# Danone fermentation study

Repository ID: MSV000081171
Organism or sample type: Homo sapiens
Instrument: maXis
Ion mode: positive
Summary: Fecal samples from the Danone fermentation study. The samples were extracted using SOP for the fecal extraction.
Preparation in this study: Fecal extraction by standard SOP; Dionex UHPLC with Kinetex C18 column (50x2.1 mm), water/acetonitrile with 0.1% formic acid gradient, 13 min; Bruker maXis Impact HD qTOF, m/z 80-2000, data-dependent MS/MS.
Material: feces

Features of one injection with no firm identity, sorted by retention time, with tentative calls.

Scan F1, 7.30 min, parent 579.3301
262.9952 999 C8H8O8P+
579.3309 745 C28H52O10P+ precursor
234.9998 595 C7H8O7P+
180.9896 582 C4H6O6P+
449.1925 551 C20H34O9P+
505.2567 350 C24H42O9P+ (C4H10O lost)
244.9853 287 C8H6O7P+
523.2660 248 C24H44O10P+ (C4H8 lost)
319.0587 243
216.9896 230 C7H6O6P+
188.9947 186 C6H6O5P+
152.9944 154 C3H6O5P+
207.0053 136 C6H8O6P+
450.1986 131
162.9785 120 C4H4O5P+
145.0055 115 C5H6O3P+
263.9995 113
375.1195 111
506.2612 105
219.0029 104
237.0521 104 C8H14O6P+
198.9997 92 C4H8O7P+
170.9838 87 C6H4O4P+
393.1321 85 C16H26O9P+
191.0081 81
293.1149 71 C12H22O6P+
524.2697 70
134.9851 68
349.1775 66 C16H30O6P+
236.0057 55
173.0011 46
275.0679 43 C11H16O6P+
281.0037 36
291.0578 30
376.1226 30
347.1287 29
Call: Best ion formula, uncertain: C28H52O10P+. (p = 0.67)

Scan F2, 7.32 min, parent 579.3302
262.9950 999 C8H8O8P+
579.3303 532 C28H52O10P+ precursor
235.0001 498 C7H8O7P+
180.9894 467 C4H6O6P+
449.1941 377 C20H34O9P+
505.2560 262 C24H42O9P+ (C4H10O lost)
244.9846 221 C8H6O7P+
523.2661 178 C24H44O10P+ (C4H8 lost)
216.9908 167
188.9962 160
162.9782 143 C4H4O5P+
145.0055 125 C5H6O3P+
319.0558 121
152.9955 113 C3H6O5P+
207.0065 110
199.0009 106 C4H8O7P+
263.9984 99
219.0053 91 C7H8O6P+
375.1225 85
237.0528 79 C8H14O6P+
450.1987 77
293.1141 76 C12H22O6P+
134.9828 72
393.1317 63 C16H26O9P+
506.2610 62
170.9837 61 C6H4O4P+
191.0120 47
524.2701 45
349.1767 44 C16H30O6P+
236.0040 39
291.0663 32
281.0038 31
337.0695 27
173.0005 26
181.9910 25
245.9877 21
Call: Best ion formula, uncertain: C28H52O10P+. (p = 0.67)

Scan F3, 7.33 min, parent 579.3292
262.9948 999 C8H8O8P+
579.3296 624 C28H52O10P+ precursor
234.9998 599 C7H8O7P+
180.9894 551 C4H6O6P+
449.1938 470 C20H34O9P+
505.2572 348 C24H42O9P+ (C4H10O lost)
244.9837 287 C8H6O7P+
216.9893 230 C7H6O6P+
188.9942 192 C6H6O5P+
523.2662 184 C24H44O10P+ (C4H8 lost)
152.9952 137 C3H6O5P+
198.9999 132 C4H8O7P+
162.9799 123
207.0054 116 C6H8O6P+
450.1994 116
375.1194 114
134.9831 109 C3H4O4P+
319.0570 105
219.0049 100 C7H8O6P+
506.2583 95
263.9997 94
145.0049 78 C5H6O3P+
293.1147 77 C12H22O6P+
349.1781 75 C16H30O6P+
291.0636 74
191.0108 71 C6H8O5P+
393.1326 70 C16H26O9P+
170.9844 61 C6H4O4P+
237.0520 59 C8H14O6P+
524.2752 57
236.0053 53
281.0029 30
264.9994 21
337.0617 21
172.9975 21
477.2592 21
Call: Best ion formula, uncertain: C28H52O10P+. (p = 0.67)

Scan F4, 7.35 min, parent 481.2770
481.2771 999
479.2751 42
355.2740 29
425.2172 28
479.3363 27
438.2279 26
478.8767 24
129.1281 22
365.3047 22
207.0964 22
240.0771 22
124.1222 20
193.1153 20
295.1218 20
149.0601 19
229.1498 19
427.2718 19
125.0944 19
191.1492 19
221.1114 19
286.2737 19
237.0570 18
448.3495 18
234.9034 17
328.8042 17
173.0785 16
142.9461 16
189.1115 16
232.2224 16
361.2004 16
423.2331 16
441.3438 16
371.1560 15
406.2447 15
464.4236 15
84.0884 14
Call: The ion is C24H42NaO8+. This ion alone may not settle the call.

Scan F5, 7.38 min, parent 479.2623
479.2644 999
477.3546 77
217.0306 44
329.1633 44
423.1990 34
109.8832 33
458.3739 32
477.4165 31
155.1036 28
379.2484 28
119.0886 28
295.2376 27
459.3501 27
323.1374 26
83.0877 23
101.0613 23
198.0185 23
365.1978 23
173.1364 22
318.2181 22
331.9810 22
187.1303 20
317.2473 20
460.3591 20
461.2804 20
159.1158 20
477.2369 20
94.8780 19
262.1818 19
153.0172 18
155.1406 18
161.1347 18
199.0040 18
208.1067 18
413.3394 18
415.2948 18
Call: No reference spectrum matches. No formula scored well. Losses from the precursor: C4H8 to 423.1990. Fragments with one fitting formula: 159.1158 C12H15+.

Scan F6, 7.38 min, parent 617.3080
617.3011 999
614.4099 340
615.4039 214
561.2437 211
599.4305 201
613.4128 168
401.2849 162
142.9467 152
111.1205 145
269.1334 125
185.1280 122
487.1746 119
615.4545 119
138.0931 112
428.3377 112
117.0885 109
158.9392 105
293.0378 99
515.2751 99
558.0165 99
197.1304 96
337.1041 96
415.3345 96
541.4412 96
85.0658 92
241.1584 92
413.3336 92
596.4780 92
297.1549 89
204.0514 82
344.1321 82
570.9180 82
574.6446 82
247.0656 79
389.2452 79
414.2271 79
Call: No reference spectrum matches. No formula scored well. Losses from the precursor: C4H8 to 561.2437, C8H13NO5 to 414.2271.

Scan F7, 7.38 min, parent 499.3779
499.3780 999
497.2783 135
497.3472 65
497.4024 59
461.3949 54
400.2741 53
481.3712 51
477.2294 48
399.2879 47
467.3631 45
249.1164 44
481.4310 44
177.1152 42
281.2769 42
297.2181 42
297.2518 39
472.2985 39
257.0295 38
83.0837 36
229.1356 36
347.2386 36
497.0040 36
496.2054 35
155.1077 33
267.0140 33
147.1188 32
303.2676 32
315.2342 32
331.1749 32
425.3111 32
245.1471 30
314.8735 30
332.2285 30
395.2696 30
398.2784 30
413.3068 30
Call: Best ion formula, uncertain: C30H52NaO4+. A better scan would help confirm this.

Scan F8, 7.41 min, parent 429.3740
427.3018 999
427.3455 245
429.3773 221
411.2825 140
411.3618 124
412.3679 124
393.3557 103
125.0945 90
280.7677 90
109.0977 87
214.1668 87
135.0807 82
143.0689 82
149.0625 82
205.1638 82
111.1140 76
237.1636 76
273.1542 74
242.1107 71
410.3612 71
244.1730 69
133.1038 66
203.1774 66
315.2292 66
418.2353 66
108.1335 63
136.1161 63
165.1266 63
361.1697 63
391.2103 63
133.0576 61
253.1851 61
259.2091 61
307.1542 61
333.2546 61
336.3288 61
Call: The ion is C29H49O2+. A better scan would help confirm this. Much of the strong signal is not assigned to this ion.

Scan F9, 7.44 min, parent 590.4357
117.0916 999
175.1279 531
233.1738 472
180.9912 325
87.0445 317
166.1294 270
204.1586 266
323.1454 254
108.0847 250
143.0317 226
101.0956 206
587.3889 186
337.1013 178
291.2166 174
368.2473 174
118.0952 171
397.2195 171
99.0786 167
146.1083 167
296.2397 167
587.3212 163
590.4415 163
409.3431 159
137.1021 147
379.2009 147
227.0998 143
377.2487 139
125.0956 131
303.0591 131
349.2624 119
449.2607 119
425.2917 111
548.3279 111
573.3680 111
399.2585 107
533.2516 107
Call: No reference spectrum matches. No formula scored well. Fragments with one fitting formula: 117.0916 C6H13O2+, 87.0445 C4H7O2+.

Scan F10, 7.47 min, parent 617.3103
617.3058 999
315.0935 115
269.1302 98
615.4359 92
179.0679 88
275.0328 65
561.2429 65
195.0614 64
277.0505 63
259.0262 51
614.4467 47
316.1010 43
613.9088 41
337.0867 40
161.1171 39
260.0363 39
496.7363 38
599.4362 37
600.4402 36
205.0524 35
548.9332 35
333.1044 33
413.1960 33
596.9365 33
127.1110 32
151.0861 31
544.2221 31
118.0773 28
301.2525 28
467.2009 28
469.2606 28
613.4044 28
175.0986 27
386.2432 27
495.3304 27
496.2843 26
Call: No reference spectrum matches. No formula scored well. Fragments with one fitting formula: 161.1171 C8H17O3+.

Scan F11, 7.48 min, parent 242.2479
242.2485 999 C15H32NO+ precursor
224.2372 46 C15H30N+ (H2O lost)
83.0845 43 C6H11+
213.0685 34
198.2245 28
Call: C15H32NO+; most likely C15H31NO as [M+H]+. No structure assigned. (p = 0.80).
Ranked candidates for C15H31NO [M+H]+: octapinol, CCCC(CCC)CC1CCN(CCO)CC1, p=28% | CCCCCCCCCC1CC(O)CC(C)N1, p=14% | CCCCCCC1CCCC(CC(O)CC)N1 (in silico), p=4% | something else, p=54%

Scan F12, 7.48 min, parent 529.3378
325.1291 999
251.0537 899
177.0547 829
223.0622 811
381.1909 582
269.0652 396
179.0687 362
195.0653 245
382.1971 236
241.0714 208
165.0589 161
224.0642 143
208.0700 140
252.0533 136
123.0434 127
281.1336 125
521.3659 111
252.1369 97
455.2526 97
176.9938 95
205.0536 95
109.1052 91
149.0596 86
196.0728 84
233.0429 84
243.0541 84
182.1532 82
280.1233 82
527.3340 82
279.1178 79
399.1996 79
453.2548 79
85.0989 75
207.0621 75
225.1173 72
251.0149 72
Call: Best ion formula, uncertain: C28H49O9+.

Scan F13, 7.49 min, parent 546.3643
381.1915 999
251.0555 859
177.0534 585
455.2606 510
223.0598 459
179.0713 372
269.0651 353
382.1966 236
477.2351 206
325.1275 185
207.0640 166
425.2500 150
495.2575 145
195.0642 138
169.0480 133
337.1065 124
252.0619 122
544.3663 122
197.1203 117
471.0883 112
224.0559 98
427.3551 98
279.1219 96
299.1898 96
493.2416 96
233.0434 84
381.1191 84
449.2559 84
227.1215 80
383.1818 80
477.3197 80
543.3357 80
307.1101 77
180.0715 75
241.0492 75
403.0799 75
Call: Best ion formula, uncertain: C28H52NO9+. This ion alone may not settle the call.

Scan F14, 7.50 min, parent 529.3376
223.0597 999 C11H11O5+
381.1913 897
251.0554 872 C12H11O6+
325.1282 604
177.0551 502 C10H9O3+
269.0643 386 C12H13O7+
326.1306 253
307.1151 229
207.0670 166
241.0705 161 C11H13O6+
179.0698 144 C10H11O3+
252.0593 123
382.1898 123
455.2681 111
195.0614 103
233.0458 103
279.1275 92
180.0733 69
151.0739 67
205.0434 62
353.2015 59
527.3442 57
169.0486 55 C8H9O4+
297.1348 53
308.1173 42
141.0496 40
325.0669 40
456.2724 40
428.2787 37
343.1310 36
527.2863 36
427.2755 35
399.2145 34
415.3130 34
447.2134 32
461.7650 32
Call: Best ion formula, uncertain: C28H49O9+. (p = 0.68)

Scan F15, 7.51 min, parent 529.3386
251.0557 999 C12H11O6+
223.0611 699 C11H11O5+
325.1305 680
177.0539 462 C10H9O3+
381.1917 357
269.0616 256
252.0575 186
169.0504 179
241.0701 178 C11H13O6+
307.1161 161
179.0703 150 C10H11O3+
326.1344 145
195.0644 144 C10H11O4+
455.2723 144
527.3257 115
149.0587 108 C9H9O2+
213.0798 92
526.3781 92
527.3779 87
178.0613 83
151.0755 81 C9H11O2+
180.0813 77
196.0663 72
167.0690 70 C9H11O3+
280.1268 68
224.0616 64
153.0569 61
382.1982 61
180.0571 57
205.0490 57 C11H9O4+
443.3096 56
182.1656 53
401.2238 53
279.1190 52
327.1288 49
152.0793 48
Call: Best ion formula, uncertain: C28H49O9+. (p = 0.68)

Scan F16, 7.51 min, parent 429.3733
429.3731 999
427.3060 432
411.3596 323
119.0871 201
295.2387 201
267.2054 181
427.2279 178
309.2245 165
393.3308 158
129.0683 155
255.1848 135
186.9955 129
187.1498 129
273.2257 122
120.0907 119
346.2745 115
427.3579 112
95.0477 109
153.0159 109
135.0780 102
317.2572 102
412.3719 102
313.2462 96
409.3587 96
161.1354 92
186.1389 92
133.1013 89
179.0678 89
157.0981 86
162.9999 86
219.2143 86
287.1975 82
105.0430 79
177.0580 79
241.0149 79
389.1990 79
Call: Best ion formula, uncertain: C29H49O2+. Much of the strong signal is not assigned to this ion.
